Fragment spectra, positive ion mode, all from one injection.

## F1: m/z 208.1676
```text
[152.1073, 12] = C9H14NO+
[151.1308, 10]
[150.1281, 93] = C10H16N+
[135.1044, 14] = C9H13N+•
[122.0966, 5] = C8H12N+
[110.0964, 10] = C7H12N+
[109.1016, 9] = C8H13+
[84.9597, 100]
[84.0443, 5] = C4H6NO+
[59.0486, 15] = C3H7O+
[58.0643, 4] = C3H8N+
```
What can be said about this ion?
Composition C13H22NO+; not identified further. Retention time: 10.5 min.

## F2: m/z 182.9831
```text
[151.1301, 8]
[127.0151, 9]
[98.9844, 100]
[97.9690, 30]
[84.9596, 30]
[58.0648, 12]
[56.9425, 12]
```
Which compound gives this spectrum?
Reads as inorganic or metal-containing ion. Retention time: 9.4 min.

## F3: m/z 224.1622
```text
[224.1654, 28] = C13H22NO2+ precursor
[207.1559, 10]
[206.1543, 43] = C13H20NO+
[189.1472, 8]
[188.1438, 47] = C13H18N+
[152.1083, 8]
[150.0923, 12] = C9H12NO+
[149.1155, 14]
[148.1124, 32] = C10H14N+
[141.9579, 11]
[138.0917, 18] = C8H12NO+
[122.0969, 11] = C8H12N+
[113.9632, 13]
[110.0965, 55] = C7H12N+
[101.9494, 14]
[98.9850, 14]
[98.9722, 10]
[97.9691, 100]
[97.0645, 12] = C6H9O+
[84.9602, 11]
[69.0696, 16] = C5H9+
[56.9423, 11]
```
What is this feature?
Likely formula C13H21NO2 ([M+H]+, ion C13H22NO2+). Retention time: 9.5 min.

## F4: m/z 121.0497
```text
[121.0512, 100] = C5H5N4+ precursor
[108.0785, 8]
[107.0854, 4]
[107.0743, 6]
[107.0569, 4]
[95.0430, 8]
[94.0405, 66] = C4H4N3+
[82.0126, 3]
[81.0445, 3] = C4H5N2+
[80.0496, 6]
[79.0177, 3]
[77.0112, 3]
[67.0288, 20] = C3H3N2+
[65.0367, 5]
[56.9651, 8]
[52.0169, 3]
```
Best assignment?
Tentatively Purine, c1ncc2nc[nH]c2n1 (C5H4N4, [M+H]+). A better scan would help confirm this. Retention time: 9.8 min.
Ranked candidates for C5H4N4 [M+H]+: Purine, c1ncc2nc[nH]c2n1 67%; 2-(1H-azirin-2-yl)-1,3,5-triazine, C1=C(c2ncncn2)N1 5%; 1H-pyrrolo[2,3-d]imidazol-5-imine, N=C1C=c2[nH]cnc2=N1 5%; 2,4,7,8-tetrazabicyclo[4.2.1]nona-1(8),2,4,6(9)-tetraene, C1=NC=Nc2cc1[nH]n2 3%; something else 20%

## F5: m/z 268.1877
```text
[254.1483, 5]
[210.1504, 12]
[193.1424, 11]
[192.1389, 51] = C12H18NO+
[177.1151, 11] = C11H15NO+•
[174.1274, 5] = C12H16N+
[161.1069, 4]
[152.1076, 30] = C9H14NO+
[151.1319, 5]
[150.1282, 100] = C10H16N+
[134.0960, 5] = C9H12N+
[124.1107, 5]
[110.0968, 5] = C7H12N+
[109.0868, 5]
[100.0725, 5]
[87.0981, 5]
[59.0487, 12] = C3H7O+
[58.0644, 4] = C3H8N+
```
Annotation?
Likely formula C15H25NO3 ([M+H]+, ion C15H26NO3+). Retention time: 10.4 min.

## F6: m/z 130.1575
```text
[130.1588, 30] = C8H20N+ precursor
[122.9648, 11]
[113.9638, 9]
[91.0547, 13]
[88.1114, 5] = C5H14N+
[82.9957, 14]
[74.0965, 13] = C4H12N+
[58.0727, 9]
[57.0696, 100] = C4H9+
```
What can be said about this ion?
Best ion formula, uncertain: C8H20N+. Retention time: 10.5 min.

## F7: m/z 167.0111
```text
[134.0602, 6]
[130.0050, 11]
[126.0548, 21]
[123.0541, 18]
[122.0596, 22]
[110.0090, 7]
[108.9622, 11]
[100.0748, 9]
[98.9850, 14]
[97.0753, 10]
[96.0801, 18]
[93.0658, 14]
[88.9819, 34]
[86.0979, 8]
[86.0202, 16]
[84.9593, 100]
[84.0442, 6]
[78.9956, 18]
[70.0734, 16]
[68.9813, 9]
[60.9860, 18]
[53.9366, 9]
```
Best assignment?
Reads as inorganic or metal-containing ion. A better scan would help confirm this. Retention time: 10.2 min.

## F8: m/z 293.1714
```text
[293.1750, 100] = C17H25O4+ precursor
[276.1646, 6]
[237.1127, 24] = C13H17O4+
[219.1014, 9] = C13H15O3+
[214.9183, 9]
[209.1171, 68] = C12H17O3+
[195.1012, 16] = C11H15O3+
[191.1078, 7]
[182.0543, 5]
[181.1229, 6] = C11H17O2+
[181.0491, 50] = C9H9O4+
[163.0386, 9] = C9H7O3+
[153.0551, 21] = C8H9O3+
[139.0390, 14] = C7H7O3+
[135.0429, 10]
[127.0737, 5]
[125.0595, 10] = C7H9O2+
[125.0241, 5] = C6H5O3+
[111.0444, 10] = C6H7O2+
[83.0495, 8] = C5H7O+
[69.0695, 11] = C5H9+
[57.0695, 50] = C4H9+
```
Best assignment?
Best ion formula, uncertain: C17H25O4+. A better scan would help confirm this. Retention time: 9.6 min.

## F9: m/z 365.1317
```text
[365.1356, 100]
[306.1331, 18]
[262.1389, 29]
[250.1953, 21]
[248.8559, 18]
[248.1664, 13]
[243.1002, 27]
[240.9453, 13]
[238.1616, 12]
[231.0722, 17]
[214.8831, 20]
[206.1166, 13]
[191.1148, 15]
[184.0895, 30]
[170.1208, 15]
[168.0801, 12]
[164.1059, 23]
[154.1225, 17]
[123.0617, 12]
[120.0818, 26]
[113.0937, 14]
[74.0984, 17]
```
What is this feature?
No confident formula. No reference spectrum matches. Retention time: 10.4 min.

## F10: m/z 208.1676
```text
[208.1693, 13] = C13H22NO+ precursor
[190.1602, 9]
[160.1126, 5] = C11H14N+
[153.1111, 4]
[152.1072, 52] = C9H14NO+
[150.1281, 18] = C10H16N+
[138.0912, 5] = C8H12NO+
[137.0841, 5]
[135.1034, 19] = C9H13N+•
[134.0964, 5] = C9H12N+
[133.1011, 8] = C10H13+
[124.1116, 14] = C8H14N+
[119.0858, 5] = C9H11+
[111.0812, 5] = C7H11O+
[110.0963, 8] = C7H12N+
[108.0814, 5] = C7H10N+
[107.0852, 7] = C8H11+
[96.0804, 4] = C6H10N+
[84.9596, 100]
[59.0486, 26] = C3H7O+
```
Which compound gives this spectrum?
Likely formula C13H21NO ([M+H]+, ion C13H22NO+). Retention time: 9.9 min.

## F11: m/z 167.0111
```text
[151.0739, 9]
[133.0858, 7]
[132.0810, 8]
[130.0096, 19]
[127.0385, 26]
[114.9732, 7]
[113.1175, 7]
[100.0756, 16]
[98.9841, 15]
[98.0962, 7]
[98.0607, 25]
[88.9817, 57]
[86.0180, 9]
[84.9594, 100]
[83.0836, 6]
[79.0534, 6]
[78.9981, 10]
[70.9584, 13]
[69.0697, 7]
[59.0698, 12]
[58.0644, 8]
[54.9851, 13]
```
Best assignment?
No confident formula. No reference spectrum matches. Retention time: 9.6 min.

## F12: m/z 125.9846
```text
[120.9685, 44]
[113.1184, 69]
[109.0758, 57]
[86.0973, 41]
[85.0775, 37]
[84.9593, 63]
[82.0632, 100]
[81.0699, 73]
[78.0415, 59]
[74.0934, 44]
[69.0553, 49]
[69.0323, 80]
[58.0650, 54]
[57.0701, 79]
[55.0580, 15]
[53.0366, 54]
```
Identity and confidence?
No confident formula. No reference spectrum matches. Retention time: 10.0 min.

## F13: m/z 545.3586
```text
[545.3661, 100] = C25H49N6O7+ precursor
[428.2560, 12]
[427.2533, 7] = C20H35N4O6+
[361.2483, 14]
[319.2363, 7]
[304.2428, 25]
[303.2403, 74] = C14H31N4O3+
[267.1331, 5] = C13H19N2O4+
[244.1398, 6]
[243.1335, 46] = C11H19N2O4+
[228.1393, 9] = C15H18NO+
[227.1405, 41]
[202.1263, 6]
[201.1246, 32]
[185.1275, 12]
[169.1037, 5]
[147.0824, 4]
[145.1342, 7] = C7H17N2O+
[144.1004, 5]
[102.0911, 12] = C5H12NO+
[86.0953, 11]
[84.0821, 11]
```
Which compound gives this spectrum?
[M+H]+ of C25H48N6O7; a weak lead is CC(=O)N(O)CCCCCNC(=O)CCC(=O)NCCCCCNC(=O)CCC(=O)N(O)CCCCCN or something close to it. Retention time: 9.9 min.
Ranked candidates for C25H48N6O7 [M+H]+: CC(=O)N(O)CCCCCNC(=O)CCC(=O)N(O)CCCCCNC(=O)CCC(=O)NCCCCCN 15%; CC(=O)NCCCCCNC(=O)CCC(=O)N(O)CCCCCNC(=O)CCC(=O)N(O)CCCCCN 8%; CC(=O)N(O)CCCCCNC(=O)CCC(=O)NCCCCCNC(=O)CCC(=O)N(O)CCCCCN 5%; something else 72%

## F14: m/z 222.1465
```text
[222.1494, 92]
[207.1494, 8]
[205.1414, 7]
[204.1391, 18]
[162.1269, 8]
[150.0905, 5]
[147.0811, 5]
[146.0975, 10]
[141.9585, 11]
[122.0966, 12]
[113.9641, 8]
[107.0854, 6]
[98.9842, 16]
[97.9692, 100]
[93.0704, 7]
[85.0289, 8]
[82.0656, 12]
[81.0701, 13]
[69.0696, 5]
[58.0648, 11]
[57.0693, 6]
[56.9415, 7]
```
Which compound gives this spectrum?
Best ion formula, uncertain: C13H20NO2+. Retention time: 9.9 min.

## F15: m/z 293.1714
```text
[293.1747, 100] = C17H25O4+ precursor
[237.1136, 32]
[219.1021, 15] = C13H15O3+
[210.1175, 9]
[209.1186, 49]
[195.1022, 10] = C11H15O3+
[191.1062, 9] = C12H15O2+
[182.0521, 6]
[181.0495, 43] = C9H9O4+
[173.0968, 6] = C12H13O+
[169.0587, 6]
[154.0579, 9]
[153.0554, 28] = C8H9O3+
[149.0584, 7]
[135.0434, 6] = C8H7O2+
[111.0815, 7]
[111.0448, 17] = C6H7O2+
[83.0489, 7] = C5H7O+
[81.0707, 7] = C6H9+
[58.0646, 17]
[57.0696, 48] = C4H9+
[55.0543, 13] = C4H7+
```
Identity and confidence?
Best ion formula, uncertain: C17H25O4+. A better scan would help confirm this. Retention time: 10.5 min.

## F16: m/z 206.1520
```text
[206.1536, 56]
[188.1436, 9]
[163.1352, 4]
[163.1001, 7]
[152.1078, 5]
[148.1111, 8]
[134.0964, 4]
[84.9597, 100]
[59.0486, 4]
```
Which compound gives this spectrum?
Composition C13H20NO+; not identified further. Much of the strong signal is not assigned to this ion. Retention time: 10.1 min.

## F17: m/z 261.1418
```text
[244.1176, 4] = C11H18NO5+
[198.1129, 8] = C10H16NO3+
[142.0502, 5] = C6H8NO3+
[132.1022, 16] = C6H14NO2+
[130.0496, 12] = C5H8NO3+
[87.0996, 7]
[86.0966, 100] = C5H12N+
[84.0444, 62] = C4H6NO+
```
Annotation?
[M+H]+ of C11H20N2O5; probably gamma-Glutamylleucine, CC(C)CC(NC(=O)CCC(N)C(=O)O)C(=O)O or a near isomer. Retention time: 9.8 min.
Ranked candidates for C11H20N2O5 [M+H]+: gamma-Glutamylleucine, CC(C)CC(NC(=O)CCC(N)C(=O)O)C(=O)O 47%; gamma-Glu-Ile, CCC(C)C(NC(=O)CCC(N)C(=O)O)C(=O)O 5%; CC(C)CC(NC(CCC(N)=O)C(=O)O)C(=O)O 4%; Glu-Leu, CC(C)CC(NC(=O)C(N)CCC(=O)O)C(=O)O 3%; something else 41%

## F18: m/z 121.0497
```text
[121.0511, 100] = C5H5N4+ precursor
[109.0881, 2]
[105.0347, 5]
[96.0805, 1]
[95.0426, 2]
[94.0404, 27] = C4H4N3+
[93.0582, 2]
[93.0451, 2]
[77.0395, 2]
[70.0128, 2]
[68.0481, 2]
[67.0287, 10] = C3H3N2+
[56.9639, 7]
[52.0173, 2] = C3H2N+
```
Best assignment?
Likely formula C5H4N4 ([M+H]+, ion C5H5N4+). This spectrum alone may not be enough to confirm it. Retention time: 10.2 min.
Ranked candidates for C5H4N4 [M+H]+: Purine, c1ncc2nc[nH]c2n1 51%; something else 49%

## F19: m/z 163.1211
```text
[163.1228, 93] = C10H15N2+ precursor
[153.0024, 11]
[148.0981, 9]
[147.0993, 16]
[146.0958, 100] = C10H12N+
[136.1130, 21] = C9H14N+
[136.0889, 15]
[123.0765, 11]
[122.0961, 26] = C8H12N+
[121.0880, 17] = C8H11N+•
[121.0753, 13] = C7H9N2+
[119.0853, 14] = C9H11+
[119.0606, 12] = C7H7N2+
[109.0878, 16]
[107.0745, 10]
[105.0333, 36]
[94.0645, 13] = C6H8N+
[84.9596, 56]
[82.0653, 18] = C5H8N+
[82.0151, 10]
[67.0536, 10] = C5H7+
[56.9637, 10]
```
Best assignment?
Best ion formula, uncertain: C10H15N2+. Retention time: 9.4 min.
Ranked candidates for C10H14N2 [M+H]+: Anabasine, c1cncc(C2CCCCN2)c1 22%; something else 78%

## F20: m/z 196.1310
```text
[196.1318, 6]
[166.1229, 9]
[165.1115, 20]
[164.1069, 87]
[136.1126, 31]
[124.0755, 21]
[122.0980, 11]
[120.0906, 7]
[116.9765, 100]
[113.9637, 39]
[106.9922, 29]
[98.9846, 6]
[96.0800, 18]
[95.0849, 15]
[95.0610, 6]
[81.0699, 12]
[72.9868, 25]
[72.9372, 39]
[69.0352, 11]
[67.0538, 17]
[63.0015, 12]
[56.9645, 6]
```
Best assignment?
Best ion formula, uncertain: C11H18NO2+. This spectrum alone may not be enough to confirm it. Much of the strong signal is not assigned to this ion. Retention time: 9.4 min.

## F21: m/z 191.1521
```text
[191.1545, 100] = C12H19N2+ precursor
[176.1432, 10]
[175.1229, 8] = C11H15N2+
[165.1487, 6]
[164.1430, 10] = C11H18N+
[161.1080, 26] = C10H13N2+
[159.1052, 5] = C11H13N+•
[150.1277, 6] = C10H16N+
[149.1214, 5]
[135.1034, 6] = C9H13N+•
[135.0441, 16]
[134.0959, 5] = C9H12N+
[133.0657, 6]
[110.0965, 9] = C7H12N+
[110.0094, 9]
[107.0854, 5] = C8H11+
[107.0490, 10]
[105.0701, 5] = C8H9+
[96.0806, 4] = C6H10N+
[91.0538, 5] = C7H7+
[66.0191, 7]
[58.0646, 5] = C3H8N+
```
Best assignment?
Likely formula C12H18N2 ([M+H]+, ion C12H19N2+). Retention time: 9.7 min.

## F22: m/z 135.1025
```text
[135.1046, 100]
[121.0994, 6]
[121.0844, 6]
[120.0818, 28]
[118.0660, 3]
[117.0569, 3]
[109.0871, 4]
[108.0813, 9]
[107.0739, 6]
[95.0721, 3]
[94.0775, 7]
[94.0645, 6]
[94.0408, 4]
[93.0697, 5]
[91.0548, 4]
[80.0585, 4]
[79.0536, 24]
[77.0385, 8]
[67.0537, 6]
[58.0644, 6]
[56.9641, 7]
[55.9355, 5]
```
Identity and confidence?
By mass alone: 94.0645 C6H8N+, 93.0697 C7H9+, 79.0536 C6H7+, 77.0385 C6H5+, 67.0537 C5H7+, 58.0644 C3H8N+. No confident formula. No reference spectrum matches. Retention time: 9.9 min.

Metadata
Organism: Streptomyces sp.
Strain: CBMAI 2043
Material: mycelium
Medium: GYM
Data set: Endophytic Streptomyces sp. CBMAI 2043
MassIVE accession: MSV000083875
